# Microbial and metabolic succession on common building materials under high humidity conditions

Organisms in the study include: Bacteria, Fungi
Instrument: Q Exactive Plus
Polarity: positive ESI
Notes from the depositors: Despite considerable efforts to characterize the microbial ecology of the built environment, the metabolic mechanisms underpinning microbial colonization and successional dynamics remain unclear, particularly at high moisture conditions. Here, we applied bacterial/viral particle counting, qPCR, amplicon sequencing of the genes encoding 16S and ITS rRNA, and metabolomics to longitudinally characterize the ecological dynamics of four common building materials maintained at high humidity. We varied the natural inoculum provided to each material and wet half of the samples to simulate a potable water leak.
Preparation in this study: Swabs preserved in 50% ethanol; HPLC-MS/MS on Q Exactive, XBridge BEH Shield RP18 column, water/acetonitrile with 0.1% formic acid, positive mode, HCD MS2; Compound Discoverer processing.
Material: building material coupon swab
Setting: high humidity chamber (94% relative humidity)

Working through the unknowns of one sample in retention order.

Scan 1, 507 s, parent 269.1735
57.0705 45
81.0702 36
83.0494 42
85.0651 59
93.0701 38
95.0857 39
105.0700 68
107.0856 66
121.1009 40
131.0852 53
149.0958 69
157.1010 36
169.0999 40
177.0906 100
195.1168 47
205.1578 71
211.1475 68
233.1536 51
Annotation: Ion C15H25O4+, likely [M+H]+ of C15H24O4; structure open. Estimated probability 0.78.
Assigned peaks: 57.0705 C4H9+ | 81.0702 C6H9+ | 83.0494 C5H7O+ | 85.0651 C5H9O+ | 93.0701 C7H9+ | 95.0857 C7H11+ | 105.0700 C8H9+ | 107.0856 C8H11+ | 121.1009 C9H13+ | 131.0852 C10H11+ | 149.0958 C10H13O+ | 157.1010 C12H13+ | 205.1578 C14H21O+ loss of CH2O2 + H2O | 233.1536 C15H21O2+ loss of 2 H2O

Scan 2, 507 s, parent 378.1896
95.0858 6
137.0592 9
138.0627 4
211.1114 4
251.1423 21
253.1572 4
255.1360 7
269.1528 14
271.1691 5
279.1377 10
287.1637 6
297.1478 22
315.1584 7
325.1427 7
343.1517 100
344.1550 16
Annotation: Ion C20H28NO6+, likely [M+NH4]+ of C20H24O6; structure open.

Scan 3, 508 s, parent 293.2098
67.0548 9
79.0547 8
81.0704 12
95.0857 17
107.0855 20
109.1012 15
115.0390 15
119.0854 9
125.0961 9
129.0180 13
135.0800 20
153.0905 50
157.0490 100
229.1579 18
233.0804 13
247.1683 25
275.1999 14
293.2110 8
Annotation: Ion formula probably C18H29O3+. Another ion of the same compound would help confirm this. Estimated probability 0.87.
Assigned peaks: 67.0548 C5H7+ | 79.0547 C6H7+ | 81.0704 C6H9+ | 95.0857 C7H11+ | 107.0855 C8H11+ | 109.1012 C8H13+ | 115.0390 C5H7O3+ | 119.0854 C9H11+ | 125.0961 C8H13O+ | 135.0800 C9H11O+ | 153.0905 C9H13O2+ | 229.1579 C16H21O+ loss of C2H8O2 | 247.1683 C16H23O2+ loss of C2H6O | 275.1999 C18H27O2+ loss of H2O | 293.2110 C18H29O3+ (precursor)

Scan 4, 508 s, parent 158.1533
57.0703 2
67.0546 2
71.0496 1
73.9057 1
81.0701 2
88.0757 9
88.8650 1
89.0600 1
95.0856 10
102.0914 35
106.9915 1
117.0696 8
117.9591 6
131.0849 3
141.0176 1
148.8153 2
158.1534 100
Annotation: Ion C9H20NO+, likely [M+H]+ of C9H19NO; structure open. Estimated probability 0.85.
Assigned peaks: 57.0703 C4H9+ | 67.0546 C5H7+ loss of C4H13NO | 81.0701 C6H9+ loss of C3H11NO | 88.0757 C4H10NO+ loss of C5H10 | 95.0856 C7H11+ loss of C2H9NO | 102.0914 C5H12NO+ loss of C4H8 | 158.1534 C9H20NO+ (precursor)

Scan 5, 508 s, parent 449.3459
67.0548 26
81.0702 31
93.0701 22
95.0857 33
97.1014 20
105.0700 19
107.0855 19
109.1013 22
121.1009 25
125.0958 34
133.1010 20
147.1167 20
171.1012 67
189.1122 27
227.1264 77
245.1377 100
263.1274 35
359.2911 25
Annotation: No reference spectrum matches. Formula: undetermined. Low-mass fragments fit 171.1012 C9H15O3+, 147.1167 C11H15+, 133.1010 C10H13+, 125.0958 C8H13O+, 121.1009 C9H13+, 109.1013 C8H13+, 107.0855 C8H11+, 105.0700 C8H9+, 97.1014 C7H13+, 95.0857 C7H11+, 93.0701 C7H9+, 81.0702 C6H9+, 67.0548 C5H7+.

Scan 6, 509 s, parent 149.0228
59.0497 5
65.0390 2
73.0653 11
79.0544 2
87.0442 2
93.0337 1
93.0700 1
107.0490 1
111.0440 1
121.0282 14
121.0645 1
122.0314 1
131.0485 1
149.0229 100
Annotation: Composition C8H5O3+; not identified further.

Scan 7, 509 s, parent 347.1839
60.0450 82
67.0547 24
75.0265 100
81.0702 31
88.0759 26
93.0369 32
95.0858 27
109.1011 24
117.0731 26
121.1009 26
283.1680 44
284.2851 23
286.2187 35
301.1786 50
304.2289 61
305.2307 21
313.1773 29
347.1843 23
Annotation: Ion formula probably C20H27O5+.

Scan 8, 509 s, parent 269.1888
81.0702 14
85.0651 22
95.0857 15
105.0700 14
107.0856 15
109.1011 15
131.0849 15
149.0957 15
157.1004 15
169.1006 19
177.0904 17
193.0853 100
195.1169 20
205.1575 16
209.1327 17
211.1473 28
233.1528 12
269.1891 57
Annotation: Composition C19H25O+; not identified further. This scan alone may not settle the call. Estimated probability 0.98.
Assigned peaks: 81.0702 C6H9+ | 85.0651 C5H9O+ | 95.0857 C7H11+ | 105.0700 C8H9+ | 107.0856 C8H11+ | 109.1011 C8H13+ | 131.0849 C10H11+ | 149.0957 C10H13O+ | 157.1004 C12H13+ | 169.1006 C13H13+ | 195.1169 C15H15+ loss of C4H10O | 205.1575 C14H21O+ loss of C5H4 | 209.1327 C16H17+ loss of C3H8O | 211.1473 C16H19+ loss of C3H6O | 269.1891 C19H25O+ (precursor)

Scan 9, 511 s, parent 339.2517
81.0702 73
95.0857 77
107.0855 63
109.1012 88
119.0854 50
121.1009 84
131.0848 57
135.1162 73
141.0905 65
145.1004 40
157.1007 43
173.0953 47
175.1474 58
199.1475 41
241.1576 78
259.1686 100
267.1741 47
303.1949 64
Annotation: Ion C20H35O4+, likely [M+H]+ of C20H34O4; structure open. Estimated probability 0.85.
Assigned peaks: 81.0702 C6H9+ | 95.0857 C7H11+ | 107.0855 C8H11+ | 109.1012 C8H13+ | 119.0854 C9H11+ | 121.1009 C9H13+ | 131.0848 C10H11+ | 135.1162 C10H15+ | 141.0905 C8H13O2+ | 145.1004 C11H13+ | 157.1007 C12H13+ | 173.0953 C12H13O+ | 175.1474 C13H19+ | 241.1576 C17H21O+ loss of C3H14O3 | 259.1686 C17H23O2+ loss of C3H12O2
Candidates for C20H34O4 [M+H]+, with the chance of each: aphidicolin, CC1(CO)C(O)CCC2(C)C1CCC1CC3CC12CCC3(O)CO (22%) | CC1CCC2C(C)(CO)C(O)CCC2(C)C12CCC1(CCOC1)O2 (11%) | not listed (67%)

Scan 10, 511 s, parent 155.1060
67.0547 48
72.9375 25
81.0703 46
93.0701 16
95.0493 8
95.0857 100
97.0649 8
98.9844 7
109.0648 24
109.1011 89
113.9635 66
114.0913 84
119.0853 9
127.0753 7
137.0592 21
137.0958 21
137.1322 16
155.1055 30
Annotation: Ion C9H15O2+, likely [M+H]+ of C9H14O2; structure open. Estimated probability 0.90.
Assigned peaks: 67.0547 C5H7+ loss of C4H8O2 | 81.0703 C6H9+ loss of C3H6O2 | 93.0701 C7H9+ loss of C2H6O2 | 95.0493 C6H7O+ loss of C3H8O | 95.0857 C7H11+ loss of C2H4O2 | 97.0649 C6H9O+ loss of C3H6O | 109.0648 C7H9O+ loss of C2H6O | 109.1011 C8H13+ loss of CH2O2 | 119.0853 C9H11+ loss of 2 H2O | 127.0753 C7H11O2+ loss of C2H4 | 137.0958 C9H13O+ loss of H2O | 155.1055 C9H15O2+ (precursor)
Candidates for C9H14O2 [M+H]+, with the chance of each: 5-pent-1-enyloxolan-2-one, CCCC=CC1CCC(=O)O1 (14%) | not listed (86%)

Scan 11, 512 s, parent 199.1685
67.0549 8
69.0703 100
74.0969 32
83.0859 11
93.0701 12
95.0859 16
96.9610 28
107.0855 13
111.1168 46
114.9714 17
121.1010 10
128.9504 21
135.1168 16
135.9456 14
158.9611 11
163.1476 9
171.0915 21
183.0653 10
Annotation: Ion C12H23O2+, likely [M+H]+ of C12H22O2; structure open. Estimated probability 0.86.
Assigned peaks: 67.0549 C5H7+ | 69.0703 C5H9+ | 83.0859 C6H11+ | 93.0701 C7H9+ | 95.0859 C7H11+ | 107.0855 C8H11+ loss of C4H12O2 | 111.1168 C8H15+ loss of C4H8O2 | 121.1010 C9H13+ loss of C3H10O2 | 135.1168 C10H15+ loss of C2H8O2 | 163.1476 C12H19+ loss of 2 H2O

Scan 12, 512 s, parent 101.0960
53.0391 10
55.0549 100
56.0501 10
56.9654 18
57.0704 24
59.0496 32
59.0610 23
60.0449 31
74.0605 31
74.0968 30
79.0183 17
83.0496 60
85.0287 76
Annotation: Ion formula probably C6H13O+. This scan alone may not settle the call.

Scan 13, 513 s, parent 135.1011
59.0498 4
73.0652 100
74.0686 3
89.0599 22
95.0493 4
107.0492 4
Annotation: [M+H]+ of C6H14O3, probably 2-(2-Ethoxyethoxy)ethanol, CCOCCOCCO. Estimated probability 0.80.
Assigned peaks: 59.0498 C3H7O+ loss of C3H8O2 | 73.0652 C4H9O+ from *CCOCC | 89.0599 C4H9O2+ loss of C2H6O
Candidates for C6H14O3 [M+H]+, with the chance of each: 2-(2-Ethoxyethoxy)ethanol, CCOCCOCCO (80%) | not listed (20%)

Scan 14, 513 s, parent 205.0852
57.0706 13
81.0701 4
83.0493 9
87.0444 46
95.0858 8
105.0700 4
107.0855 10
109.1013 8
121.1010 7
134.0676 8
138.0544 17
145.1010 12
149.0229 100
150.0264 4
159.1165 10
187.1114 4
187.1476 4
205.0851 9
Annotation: Composition C12H13O3+; not identified further. This scan alone may not settle the call. Estimated probability 0.95.
Assigned peaks: 57.0706 C4H9+ | 81.0701 C6H9+ | 83.0493 C5H7O+ | 87.0444 C4H7O2+ | 107.0855 C8H11+ loss of C4H2O3 | 121.1010 C9H13+ loss of C3O3 | 149.0229 C8H5O3+ loss of C4H8 | 205.0851 C12H13O3+ (precursor)

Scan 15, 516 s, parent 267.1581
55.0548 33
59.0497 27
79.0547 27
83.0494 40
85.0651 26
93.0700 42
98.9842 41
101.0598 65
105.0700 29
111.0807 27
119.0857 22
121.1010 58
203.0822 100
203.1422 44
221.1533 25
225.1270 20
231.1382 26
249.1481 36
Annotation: Composition C15H23O4+; not identified further. Estimated probability 1.00.
Assigned peaks: 55.0548 C4H7+ | 59.0497 C3H7O+ | 79.0547 C6H7+ | 83.0494 C5H7O+ | 85.0651 C5H9O+ | 93.0700 C7H9+ | 101.0598 C5H9O2+ | 105.0700 C8H9+ | 111.0807 C7H11O+ | 119.0857 C9H11+ | 121.1010 C9H13+ | 203.1422 C14H19O+ loss of CH2O2 + H2O | 221.1533 C14H21O2+ loss of CH2O2 | 231.1382 C15H19O2+ loss of 2 H2O | 249.1481 C15H21O3+ loss of H2O
